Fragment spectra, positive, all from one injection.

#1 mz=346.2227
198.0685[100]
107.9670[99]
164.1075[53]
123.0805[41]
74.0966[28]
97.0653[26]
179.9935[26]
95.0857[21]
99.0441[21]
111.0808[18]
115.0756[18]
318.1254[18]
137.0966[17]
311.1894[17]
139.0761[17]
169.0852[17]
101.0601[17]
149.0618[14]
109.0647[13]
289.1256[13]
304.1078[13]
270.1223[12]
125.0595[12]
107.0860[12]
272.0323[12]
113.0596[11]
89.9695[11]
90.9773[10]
Best ion formula, uncertain: C17H32NO6+. A better scan would help confirm this. RT = 6.7 min

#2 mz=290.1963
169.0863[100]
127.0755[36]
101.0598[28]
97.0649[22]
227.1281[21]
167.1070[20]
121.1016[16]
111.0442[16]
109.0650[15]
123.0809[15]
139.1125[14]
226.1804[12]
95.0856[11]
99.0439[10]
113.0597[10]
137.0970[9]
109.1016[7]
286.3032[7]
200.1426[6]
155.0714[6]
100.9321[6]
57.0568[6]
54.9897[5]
Ion C14H28NO5+, likely [M+NH4]+ of C14H24O5; structure open. Estimated probability 0.90. RT = 6.7 min.
Peak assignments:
227.1281: C12H19O4+
226.1804: C13H24NO2+
155.0714: C8H11O3+
139.1125: C9H15O+
137.0970: C9H13O+
127.0755: C7H11O2+
121.1016: C9H13+
113.0597: C6H9O2+
111.0442: C6H7O2+
109.1016: C8H13+
109.0650: C7H9O+
101.0598: C5H9O2+
99.0439: C5H7O2+
97.0649: C6H9O+
95.0856: C7H11+

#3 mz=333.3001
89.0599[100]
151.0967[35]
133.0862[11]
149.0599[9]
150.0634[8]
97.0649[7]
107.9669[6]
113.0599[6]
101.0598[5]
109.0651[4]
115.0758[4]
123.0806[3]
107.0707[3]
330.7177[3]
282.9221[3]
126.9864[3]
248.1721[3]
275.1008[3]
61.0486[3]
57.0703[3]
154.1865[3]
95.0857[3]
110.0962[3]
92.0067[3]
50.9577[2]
Tentatively 2-[2-(2-tridecoxyethoxy)ethoxy]ethanol, CCCCCCCCCCCCCOCCOCCOCCO or a related isomer (C19H40O4, [M+H]+). Estimated probability 0.66. RT = 6.8 min.
Chance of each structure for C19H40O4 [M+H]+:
2-[2-(2-tridecoxyethoxy)ethoxy]ethanol, CCCCCCCCCCCCCOCCOCCOCCO, p=66%
2-[2-[2-(11-methyldodecoxy)ethoxy]ethoxy]ethanol, CC(C)CCCCCCCCCCOCCOCCOCCO, p=3%
not listed, p=31%
Peak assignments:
151.0967: C6H15O4+
113.0599: C6H9O2+
109.0651: C7H9O+
101.0598: C5H9O2+
97.0649: C6H9O+

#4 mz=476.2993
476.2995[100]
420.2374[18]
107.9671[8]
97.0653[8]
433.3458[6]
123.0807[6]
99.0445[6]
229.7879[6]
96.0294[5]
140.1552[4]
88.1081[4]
Best ion formula, uncertain: C25H43NNaO6+. A better scan would help confirm this. Estimated probability 0.85. RT = 6.9 min.
Peak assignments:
476.2995: C25H43NNaO6+ (precursor)
420.2374: C21H35NNaO6+
99.0445: C5H7O2+
97.0653: C6H9O+
96.0294: CH6NO4+

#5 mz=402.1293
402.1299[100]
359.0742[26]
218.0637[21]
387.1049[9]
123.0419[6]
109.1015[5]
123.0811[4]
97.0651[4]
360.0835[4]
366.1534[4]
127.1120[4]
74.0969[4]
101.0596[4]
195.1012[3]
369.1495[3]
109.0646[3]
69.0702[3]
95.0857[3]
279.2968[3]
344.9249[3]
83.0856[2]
Losses from the precursor: HCl to 366.1534, C3H6 to 360.0835. Fragments with one fitting formula: 127.1120 C8H15O+, 109.1015 C8H13+, 101.0596 C5H9O2+, 97.0651 C6H9O+, 95.0857 C7H11+, 83.0856 C6H11+, 74.0969 C4H12N+, 69.0702 C5H9+. RT = 6.9 min

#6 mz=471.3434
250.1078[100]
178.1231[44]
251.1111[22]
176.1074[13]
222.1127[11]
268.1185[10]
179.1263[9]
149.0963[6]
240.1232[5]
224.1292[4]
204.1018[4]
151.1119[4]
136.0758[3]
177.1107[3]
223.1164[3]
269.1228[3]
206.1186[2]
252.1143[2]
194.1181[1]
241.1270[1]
Best ion formula, uncertain: C25H47N2O6+. This ion alone may not settle the call. Estimated probability 0.70. RT = 6.9 min.
Peak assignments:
250.1078: C13H16NO4+
240.1232: C12H18NO4+
224.1292: C12H18NO3+
222.1127: C12H16NO3+
204.1018: C12H14NO2+
178.1231: C11H16NO+
176.1074: C11H14NO+
149.0963: C10H13O+

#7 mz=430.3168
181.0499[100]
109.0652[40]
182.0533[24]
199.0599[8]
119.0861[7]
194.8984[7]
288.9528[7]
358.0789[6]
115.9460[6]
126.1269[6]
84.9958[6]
Fragments with one fitting formula: 119.0861 C9H11+, 109.0652 C7H9O+. RT = 7.0 min

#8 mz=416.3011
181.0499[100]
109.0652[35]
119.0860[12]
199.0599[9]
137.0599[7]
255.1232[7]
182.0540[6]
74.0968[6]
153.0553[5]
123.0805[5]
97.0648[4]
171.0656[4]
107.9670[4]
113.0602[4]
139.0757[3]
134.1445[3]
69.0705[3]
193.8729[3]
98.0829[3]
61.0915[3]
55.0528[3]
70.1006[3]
Fragments with one fitting formula: 153.0553 C8H9O3+, 119.0860 C9H11+, 109.0652 C7H9O+, 74.0968 C4H12N+. RT = 7.0 min

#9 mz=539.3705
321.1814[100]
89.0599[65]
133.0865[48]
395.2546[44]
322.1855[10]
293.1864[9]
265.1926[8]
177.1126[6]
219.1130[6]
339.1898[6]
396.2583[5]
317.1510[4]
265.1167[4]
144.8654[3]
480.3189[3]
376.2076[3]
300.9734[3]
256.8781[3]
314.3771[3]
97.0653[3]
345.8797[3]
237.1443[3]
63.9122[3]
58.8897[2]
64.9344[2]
Ranked ion formulas (unconfirmed): C29H51N2O7+ 0.16. Fragments with one fitting formula: 133.0865 C6H13O3+, 89.0599 C4H9O2+. RT = 7.0 min

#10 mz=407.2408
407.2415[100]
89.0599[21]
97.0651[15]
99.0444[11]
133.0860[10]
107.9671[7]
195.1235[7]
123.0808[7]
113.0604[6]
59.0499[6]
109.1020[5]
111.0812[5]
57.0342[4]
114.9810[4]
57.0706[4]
Best ion formula, uncertain: C21H36NaO6+. A better scan would help confirm this. Estimated probability 0.71. RT = 7.0 min.
Chance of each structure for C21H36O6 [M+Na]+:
trimethyl 1,3,5-tripropylcyclohexane-1,3,5-tricarboxylate, CCCC1(C(=O)OC)CC(CCC)(C(=O)OC)CC(CCC)(C(=O)OC)C1, p=17%
tributyl cyclohexane-1,2,4-tricarboxylate, CCCCOC(=O)C1CCC(C(=O)OCCCC)C(C(=O)OCCCC)C1, p=3%
not listed, p=80%
Peak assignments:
407.2415: C21H36NaO6+ (precursor)
195.1235: C8H19O5+
113.0604: C6H9O2+
111.0812: C7H11O+
109.1020: C8H13+
99.0444: C5H7O2+
97.0651: C6H9O+
59.0499: C3H7O+
57.0706: C4H9+
57.0342: C3H5O+

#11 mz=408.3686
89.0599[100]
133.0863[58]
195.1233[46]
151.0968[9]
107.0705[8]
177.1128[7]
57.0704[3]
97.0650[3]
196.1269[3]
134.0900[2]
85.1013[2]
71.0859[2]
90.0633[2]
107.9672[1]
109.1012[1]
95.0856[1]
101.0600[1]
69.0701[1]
Tentatively 2-[2-[2-(2-tetradecoxyethoxy)ethoxy]ethoxy]ethanol, CCCCCCCCCCCCCCOCCOCCOCCOCCO or a related isomer (C22H46O5, [M+NH4]+). Likely class: Organooxygen compounds. Estimated probability 0.65. RT = 7.1 min.
Chance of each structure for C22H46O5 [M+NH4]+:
2-[2-[2-(2-tetradecoxyethoxy)ethoxy]ethoxy]ethanol, CCCCCCCCCCCCCCOCCOCCOCCOCCO, p=65%
not listed, p=35%
Peak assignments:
195.1233: C8H19O5+
151.0968: C6H15O4+
107.0705: C4H11O3+

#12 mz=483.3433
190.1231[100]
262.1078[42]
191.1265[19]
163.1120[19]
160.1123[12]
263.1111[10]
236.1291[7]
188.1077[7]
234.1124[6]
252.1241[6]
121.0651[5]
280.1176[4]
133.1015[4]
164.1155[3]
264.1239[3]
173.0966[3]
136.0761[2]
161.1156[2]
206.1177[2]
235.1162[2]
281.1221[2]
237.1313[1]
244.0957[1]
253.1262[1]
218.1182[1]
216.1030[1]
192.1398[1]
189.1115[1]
Best ion formula, uncertain: C26H47N2O6+. This ion alone may not settle the call. Estimated probability 0.75. RT = 7.1 min.
Peak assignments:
262.1078: C14H16NO4+
252.1241: C13H18NO4+
236.1291: C13H18NO3+
234.1124: C13H16NO3+
190.1231: C12H16NO+
188.1077: C12H14NO+
163.1120: C11H15O+
160.1123: C11H14N+
121.0651: C8H9O+

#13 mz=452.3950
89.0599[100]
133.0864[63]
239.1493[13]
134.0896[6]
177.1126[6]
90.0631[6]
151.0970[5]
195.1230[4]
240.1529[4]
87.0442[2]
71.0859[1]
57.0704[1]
Likely CCCCCCCCCCCCCCOCCOCCOCCOCCOCCO or a close isomer (C24H50O6, [M+NH4]+). Estimated probability 0.73. RT = 7.1 min.
Chance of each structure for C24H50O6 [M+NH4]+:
CCCCCCCCCCCCCCOCCOCCOCCOCCOCCO, p=73%
not listed, p=27%
Peak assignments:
239.1493: C10H23O6+
195.1230: C8H19O5+
151.0970: C6H15O4+

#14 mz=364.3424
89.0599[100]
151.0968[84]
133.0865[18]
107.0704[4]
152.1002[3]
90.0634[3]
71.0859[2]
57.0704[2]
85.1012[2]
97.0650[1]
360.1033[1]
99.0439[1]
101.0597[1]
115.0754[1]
Tentatively 2-[2-(2-tetradecoxyethoxy)ethoxy]ethanol, CCCCCCCCCCCCCCOCCOCCOCCO or a related isomer (C20H42O4, [M+NH4]+). Estimated probability 0.60. RT = 7.1 min.
Chance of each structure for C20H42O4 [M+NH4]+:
2-[2-(2-tetradecoxyethoxy)ethoxy]ethanol, CCCCCCCCCCCCCCOCCOCCOCCO, p=60%
not listed, p=40%
Peak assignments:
151.0968: C6H15O4+
107.0704: C4H11O3+

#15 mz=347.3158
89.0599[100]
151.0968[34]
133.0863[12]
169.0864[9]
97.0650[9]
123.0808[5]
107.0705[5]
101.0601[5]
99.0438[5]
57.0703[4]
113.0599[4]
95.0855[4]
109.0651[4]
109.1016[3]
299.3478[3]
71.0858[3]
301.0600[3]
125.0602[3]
Tentatively 2-[2-(2-tetradecoxyethoxy)ethoxy]ethanol, CCCCCCCCCCCCCCOCCOCCOCCO or a related isomer (C20H42O4, [M+H]+). Likely class: Organooxygen compounds. Estimated probability 0.56. RT = 7.1 min.
Chance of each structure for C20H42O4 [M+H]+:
2-[2-(2-tetradecoxyethoxy)ethoxy]ethanol, CCCCCCCCCCCCCCOCCOCCOCCO, p=56%
not listed, p=44%
Peak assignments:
151.0968: C6H15O4+
107.0705: C4H11O3+
101.0601: C5H9O2+
99.0438: C5H7O2+
97.0650: C6H9O+

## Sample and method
Species: Homo sapiens
MS platform: Q Exactive
Study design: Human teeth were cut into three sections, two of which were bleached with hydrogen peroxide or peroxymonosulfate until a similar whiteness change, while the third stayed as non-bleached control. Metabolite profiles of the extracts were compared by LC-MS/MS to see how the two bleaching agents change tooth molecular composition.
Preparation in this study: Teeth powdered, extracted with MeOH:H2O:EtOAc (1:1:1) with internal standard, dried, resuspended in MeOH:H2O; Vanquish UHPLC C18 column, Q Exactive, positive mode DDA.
Treatment: hydrogen peroxide bleaching
Material: tooth crown (enamel and dentin)
Method: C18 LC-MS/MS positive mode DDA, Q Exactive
Title: phase 3 300 human teeth samples
